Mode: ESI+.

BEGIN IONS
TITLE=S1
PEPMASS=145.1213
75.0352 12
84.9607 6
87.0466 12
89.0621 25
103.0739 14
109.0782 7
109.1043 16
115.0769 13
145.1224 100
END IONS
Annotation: The ion is C8H17O2+. A better scan would help confirm this. Eluted at 4.6 min.

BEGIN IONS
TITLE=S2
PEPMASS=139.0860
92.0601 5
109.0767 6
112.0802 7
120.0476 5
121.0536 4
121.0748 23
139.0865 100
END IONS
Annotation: Ion C7H11N2O+, likely [M+H]+ of C7H10N2O; structure open. Eluted at 4.7 min.
Peak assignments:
- 109.0767: C6H9N2+ (CH2O lost)
- 121.0748: C7H9N2+ (H2O lost)
- 139.0865: precursor
Ranked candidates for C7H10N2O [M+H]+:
- 3-(2-methyl-1H-imidazol-5-yl)prop-2-en-1-ol, Cc1ncc(C=CCO)[nH]1 0.20
- [1-(1H-imidazol-5-yl)cyclopropyl]methanol, OCC1(c2cnc[nH]2)CC1 0.10
- 1-(1H-imidazol-2-yl)but-3-en-1-ol, C=CCC(O)c1ncc[nH]1 0.08
- [2-(methylamino)-3-pyridinyl]methanol, CNc1ncccc1CO 0.03
- none of these 0.59

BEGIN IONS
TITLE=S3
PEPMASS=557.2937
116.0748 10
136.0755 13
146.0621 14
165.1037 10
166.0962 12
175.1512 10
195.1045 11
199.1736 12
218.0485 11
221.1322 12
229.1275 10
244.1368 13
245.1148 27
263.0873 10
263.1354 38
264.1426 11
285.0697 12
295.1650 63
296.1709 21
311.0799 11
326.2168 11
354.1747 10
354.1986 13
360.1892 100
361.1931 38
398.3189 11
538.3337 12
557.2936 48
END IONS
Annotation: Ion C29H41N4O7+, likely [M+H]+ of C29H40N4O7; structure open. A better scan would help confirm this. Eluted at 4.5 min.
Peak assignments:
- 136.0755: C8H10NO+
- 165.1037: C9H13N2O+
- 166.0962: C8H12N3O+
- 221.1322: C17H17+
- 229.1275: C9H17N4O3+
- 263.1354: C9H19N4O5+
- 264.1426: C11H22NO6+
- 295.1650: C15H23N2O4+
- 311.0799: C15H11N4O4+
- 326.2168: C14H32NO7+
- 354.1986: C17H28N3O5+
- 360.1892: C19H26N3O4+ (C10H15NO3 lost)
- 557.2936: precursor

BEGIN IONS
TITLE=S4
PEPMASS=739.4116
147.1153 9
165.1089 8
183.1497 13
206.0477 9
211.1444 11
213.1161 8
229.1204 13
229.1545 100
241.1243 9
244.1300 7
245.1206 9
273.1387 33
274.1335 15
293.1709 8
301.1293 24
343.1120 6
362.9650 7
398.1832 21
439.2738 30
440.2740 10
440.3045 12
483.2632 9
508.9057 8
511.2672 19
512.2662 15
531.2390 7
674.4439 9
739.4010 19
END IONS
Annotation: Ion C37H55N8O8+, likely [M+H]+ of C37H54N8O8; structure open. A better scan would help confirm this. Eluted at 4.8 min.
Peak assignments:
- 147.1153: C11H15+
- 183.1497: C10H19N2O+
- 211.1444: C11H19N2O2+
- 229.1545: C11H21N2O3+

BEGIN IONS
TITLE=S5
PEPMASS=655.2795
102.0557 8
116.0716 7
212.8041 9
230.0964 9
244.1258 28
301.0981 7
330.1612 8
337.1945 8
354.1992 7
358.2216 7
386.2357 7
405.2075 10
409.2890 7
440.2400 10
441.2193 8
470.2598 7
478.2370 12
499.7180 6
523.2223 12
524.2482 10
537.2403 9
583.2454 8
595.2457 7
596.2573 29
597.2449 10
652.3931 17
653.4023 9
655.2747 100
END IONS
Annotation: Small ions: 116.0716 C5H10NO2+, 102.0557 C4H8NO2+. Eluted at 4.6 min.

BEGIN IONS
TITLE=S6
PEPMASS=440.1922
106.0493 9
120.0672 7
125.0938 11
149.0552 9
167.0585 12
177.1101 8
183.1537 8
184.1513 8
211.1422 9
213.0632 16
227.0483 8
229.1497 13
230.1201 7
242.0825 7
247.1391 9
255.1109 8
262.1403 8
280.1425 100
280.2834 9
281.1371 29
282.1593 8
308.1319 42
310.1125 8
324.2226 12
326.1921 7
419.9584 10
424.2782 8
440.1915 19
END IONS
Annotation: Ion C22H26N5O5+, likely [M+H]+ of C22H25N5O5; structure open. A better scan would help confirm this. Eluted at 4.4 min.
Peak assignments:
- 106.0493: C3H8NO3+
- 149.0552: C4H9N2O4+
- 167.0585: C11H7N2+
- 242.0825: C14H12NO3+ (C8H14N4O2 lost)
- 247.1391: C9H19N4O4+ (C13H7NO lost)
- 282.1593: C17H20N3O+ (C5H6N2O4 lost)
- 308.1319: C13H18N5O4+ (C9H8O lost)
- 310.1125: C12H16N5O5+ (C10H10 lost)
- 440.1915: precursor
Ranked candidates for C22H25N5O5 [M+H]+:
- CC(C)CC(NC(=O)c1cc2c(cn1)[nH]c1ccccc12)C(=O)NC(CC(N)=O)C(=O)O (in silico) 0.13
- none of these 0.87

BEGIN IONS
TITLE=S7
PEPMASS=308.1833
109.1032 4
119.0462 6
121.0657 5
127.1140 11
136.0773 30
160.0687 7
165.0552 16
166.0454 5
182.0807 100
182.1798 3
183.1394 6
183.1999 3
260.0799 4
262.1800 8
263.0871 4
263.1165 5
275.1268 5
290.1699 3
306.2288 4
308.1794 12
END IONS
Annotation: Likely Tyr-C8:0, CCCCCCCC(=O)NC(Cc1ccc(O)cc1)C(=O)O (C17H25NO4, [M+H]+). Eluted at 4.3 min.
Peak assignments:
- 121.0657: C8H9O+ (C9H17NO3 lost)
- 136.0773: C8H10NO+ tyrosine immonium
- 165.0552: C9H9O3+ (piece *C(Cc1ccc(O)cc1)C(=O)O)
- 182.0807: C9H12NO3+ (piece *NC(Cc1ccc(O)cc1)C(=O)O)
- 183.1394: C11H19O2+ (C6H7NO2 lost)
- 262.1800: C16H24NO2+ (CH2O2 lost)
Ranked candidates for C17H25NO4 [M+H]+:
- Tyr-C8:0, CCCCCCCC(=O)NC(Cc1ccc(O)cc1)C(=O)O 0.71
- none of these 0.29

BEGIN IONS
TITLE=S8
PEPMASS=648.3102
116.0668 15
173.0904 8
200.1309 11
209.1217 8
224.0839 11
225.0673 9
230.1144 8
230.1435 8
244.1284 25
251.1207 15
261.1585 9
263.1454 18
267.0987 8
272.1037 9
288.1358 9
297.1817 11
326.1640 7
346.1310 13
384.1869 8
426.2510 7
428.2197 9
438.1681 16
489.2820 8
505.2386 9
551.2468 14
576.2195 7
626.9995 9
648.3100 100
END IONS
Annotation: Ion C31H43N7NaO7+, likely [M+Na]+ of C31H43N7O7; structure open. This ion alone may not settle the call. Eluted at 4.4 min.
Peak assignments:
- 576.2195: C26H31N7NaO7+ (C5H12 lost)
- 648.3100: precursor

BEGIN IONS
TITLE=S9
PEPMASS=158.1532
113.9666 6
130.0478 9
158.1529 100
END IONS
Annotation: The ion is C9H20NO+. A better scan would help confirm this. Eluted at 4.4 min.

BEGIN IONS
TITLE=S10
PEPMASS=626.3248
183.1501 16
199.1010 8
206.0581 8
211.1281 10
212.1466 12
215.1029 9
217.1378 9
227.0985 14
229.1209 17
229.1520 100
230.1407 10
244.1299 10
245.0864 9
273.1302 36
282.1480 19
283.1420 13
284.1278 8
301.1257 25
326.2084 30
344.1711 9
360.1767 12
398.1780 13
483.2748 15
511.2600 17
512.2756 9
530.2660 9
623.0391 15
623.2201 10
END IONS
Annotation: Ion C31H44N7O7+, likely [M+H]+ of C31H43N7O7; structure open. A better scan would help confirm this. Eluted at 4.2 min.
Peak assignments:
- 183.1501: C10H19N2O+
- 217.1378: C7H17N6O2+
- 227.0985: C5H15N4O6+
- 229.1520: C11H21N2O3+

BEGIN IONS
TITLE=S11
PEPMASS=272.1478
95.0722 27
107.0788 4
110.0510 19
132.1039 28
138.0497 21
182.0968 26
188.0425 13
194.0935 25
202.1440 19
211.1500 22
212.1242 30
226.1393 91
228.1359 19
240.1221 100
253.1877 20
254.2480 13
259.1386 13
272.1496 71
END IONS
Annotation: Ion formula probably C13H22NO5+. A better scan would help confirm this. Eluted at 4.4 min.

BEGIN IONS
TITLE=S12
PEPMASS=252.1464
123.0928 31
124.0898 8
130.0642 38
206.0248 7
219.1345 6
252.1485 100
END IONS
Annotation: Ion C16H18N3+, likely [M+H]+ of C16H17N3; structure open. A better scan would help confirm this. Eluted at 4.4 min.
Peak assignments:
- 123.0928: C7H11N2+ (C9H7N lost)
- 130.0642: C9H8N+ (C7H10N2 lost)
- 252.1485: precursor

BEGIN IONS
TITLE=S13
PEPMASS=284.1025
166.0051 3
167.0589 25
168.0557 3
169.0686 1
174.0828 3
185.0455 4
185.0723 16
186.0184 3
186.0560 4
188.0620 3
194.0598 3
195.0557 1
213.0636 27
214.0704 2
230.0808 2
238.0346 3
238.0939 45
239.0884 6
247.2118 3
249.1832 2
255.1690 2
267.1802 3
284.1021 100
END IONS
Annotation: Ion C15H14N3O3+, likely [M+H]+ of C15H13N3O3; structure open. Eluted at 4.3 min.
Peak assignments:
- 167.0589: C11H7N2+ (C4H7NO3 lost)
- 168.0557: C10H6N3+ (C5H8O3 lost)
- 185.0723: C11H9N2O+ (C4H5NO2 lost)
- 186.0560: C11H8NO2+ (C4H6N2O lost)
- 194.0598: C13H8NO+ (C2H6N2O2 lost)
- 213.0636: C12H9N2O2+ (C3H5NO lost)
- 284.1021: precursor
Ranked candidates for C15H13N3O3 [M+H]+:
- 2-(9H-pyrido[3,4-b]indole-3-carbonylamino)propanoic acid, CC(NC(=O)c1cc2c(cn1)[nH]c1ccccc12)C(=O)O 0.29
- CC(NC(=O)c1nccc2c1[nH]c1ccccc12)C(=O)O (in silico) 0.15
- none of these 0.56

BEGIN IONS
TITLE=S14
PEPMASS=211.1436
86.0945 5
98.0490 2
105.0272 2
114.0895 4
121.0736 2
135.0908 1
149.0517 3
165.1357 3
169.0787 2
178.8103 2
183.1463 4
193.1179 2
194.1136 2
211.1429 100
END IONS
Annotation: Ion C11H19N2O2+, likely [M+H]+ of C11H18N2O2; structure open. Eluted at 4.6 min.

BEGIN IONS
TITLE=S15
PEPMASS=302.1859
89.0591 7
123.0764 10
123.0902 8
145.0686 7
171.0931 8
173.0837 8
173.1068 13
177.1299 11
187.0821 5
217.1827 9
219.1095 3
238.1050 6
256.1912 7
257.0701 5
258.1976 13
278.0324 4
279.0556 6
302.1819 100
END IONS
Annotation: Losses from the precursor: CO2 to 258.1976. Small ions: 89.0591 C4H9O2+. Eluted at 4.5 min.

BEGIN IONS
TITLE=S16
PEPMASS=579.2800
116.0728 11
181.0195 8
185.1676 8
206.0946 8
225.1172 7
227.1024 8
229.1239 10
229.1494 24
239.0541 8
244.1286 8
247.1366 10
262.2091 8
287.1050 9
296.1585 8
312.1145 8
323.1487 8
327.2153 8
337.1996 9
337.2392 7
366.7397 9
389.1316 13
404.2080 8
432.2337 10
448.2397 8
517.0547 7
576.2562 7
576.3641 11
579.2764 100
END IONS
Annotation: Ion formula probably C29H40N4NaO7+. This ion alone may not settle the call. Eluted at 4.6 min.
Peak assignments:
- 225.1172: C6H17N4O5+
- 229.1239: C15H17O2+
- 229.1494: C9H22N2NaO3+
- 247.1366: C7H20N4NaO4+
- 262.2091: C12H28N3O3+
- 579.2764: precursor

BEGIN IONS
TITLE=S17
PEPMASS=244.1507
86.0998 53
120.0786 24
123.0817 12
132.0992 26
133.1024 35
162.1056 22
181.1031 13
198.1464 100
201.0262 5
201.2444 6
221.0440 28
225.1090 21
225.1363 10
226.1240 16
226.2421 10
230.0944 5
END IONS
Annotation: Ion formula probably C12H22NO4+. A better scan would help confirm this. Eluted at 4.5 min.

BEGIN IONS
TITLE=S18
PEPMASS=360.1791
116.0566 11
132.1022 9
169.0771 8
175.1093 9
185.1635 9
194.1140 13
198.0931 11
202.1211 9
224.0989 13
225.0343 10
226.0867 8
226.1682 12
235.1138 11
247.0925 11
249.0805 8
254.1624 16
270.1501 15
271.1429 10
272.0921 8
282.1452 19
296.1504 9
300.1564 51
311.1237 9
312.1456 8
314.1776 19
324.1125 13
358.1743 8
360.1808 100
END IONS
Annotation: Ion formula probably C20H26NO5+. A better scan would help confirm this. Eluted at 4.2 min.
Peak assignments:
- 132.1022: C6H14NO2+
- 198.0931: C13H12NO+ (C7H14O4 lost)
- 202.1211: C13H16NO+ (C7H10O4 lost)
- 226.0867: C14H12NO2+ (C6H14O3 lost)
- 235.1138: C17H15O+ (C3H11NO4 lost)
- 270.1501: C17H20NO2+ (C3H6O3 lost)
- 272.0921: C15H14NO4+ (C5H12O lost)
- 296.1504: C15H22NO5+ (C5H4 lost)
- 300.1564: C18H22NO3+ (C2H4O2 lost)
- 311.1237: C19H19O4+ (CH7NO lost)
- 314.1776: C19H24NO3+ (CH2O2 lost)

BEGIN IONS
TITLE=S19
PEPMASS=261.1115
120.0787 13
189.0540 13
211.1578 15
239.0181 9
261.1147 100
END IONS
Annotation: Ion formula probably C15H17O4+. A better scan would help confirm this. Eluted at 4.4 min.
Peak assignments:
- 189.0540: C11H9O3+ (C4H8O lost)
- 261.1147: precursor
Ranked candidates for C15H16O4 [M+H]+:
- CC1(C)CC(=O)C(C(=O)C=Cc2ccco2)=C(O)C1 0.15
- 4-[(3,5-dimethoxyphenyl)-hydroxymethyl]phenol, COc1cc(OC)cc(C(O)c2ccc(O)cc2)c1 0.03
- none of these 0.82

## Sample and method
Organism or sample type: Staphylococcus saprophyticus
Mass spectrometer: maXis
Sample metadata: medium: Tryptic Soy Broth; material: bacterial culture supernatant extract; extract: methanol; setting: healthy human skin isolate
Dataset: Staphylococcus healthy skin isolates
Repository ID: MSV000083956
